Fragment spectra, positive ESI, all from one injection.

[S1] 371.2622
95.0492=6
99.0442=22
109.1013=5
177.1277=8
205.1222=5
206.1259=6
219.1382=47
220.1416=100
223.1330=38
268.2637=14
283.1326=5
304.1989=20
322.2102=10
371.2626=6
Ion formula probably C20H36NO5+. What was isolated is the M+1 isotope of that ion. Observed at 595 s.

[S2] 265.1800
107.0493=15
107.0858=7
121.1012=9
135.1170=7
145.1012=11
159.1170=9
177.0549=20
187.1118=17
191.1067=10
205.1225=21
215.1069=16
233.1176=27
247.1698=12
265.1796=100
Composition C16H25O3+; not identified further. Observed at 585 s.
Peaks:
  265.1796 = precursor
  247.1698 = C16H23O2+ (loss of H2O)
  205.1225 = C13H17O2+ (loss of C3H8O)
  191.1067 = C12H15O2+ (loss of C4H10O)
  187.1118 = C13H15O+ (loss of C3H10O2)
  159.1170 = C12H15+
  145.1012 = C11H13+
  135.1170 = C10H15+
  121.1012 = C9H13+
  107.0858 = C8H11+
  107.0493 = C7H7O+

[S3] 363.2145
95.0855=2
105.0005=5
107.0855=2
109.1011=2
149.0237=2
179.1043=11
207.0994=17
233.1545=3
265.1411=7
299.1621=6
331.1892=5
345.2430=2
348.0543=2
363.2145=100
Ion formula probably C19H32NaO5+. Observed at 606 s.
Peaks:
  363.2145 = precursor
  331.1892 = C18H28NaO4+ (loss of CH4O)
  265.1411 = C13H22NaO4+ (loss of C6H10O)
  233.1545 = C15H21O2+
  207.0994 = C10H16NaO3+
  179.1043 = C9H16NaO2+
  149.0237 = C8H5O3+
  109.1011 = C8H13+
  107.0855 = C8H11+
  95.0855 = C7H11+

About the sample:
Source given for the study: Ocean Environmental Samples
Acquired on: Q Exactive
Method: Q Exactive LC-MS
Study: 220420 PlumesBlooms EnvMetabOrbi
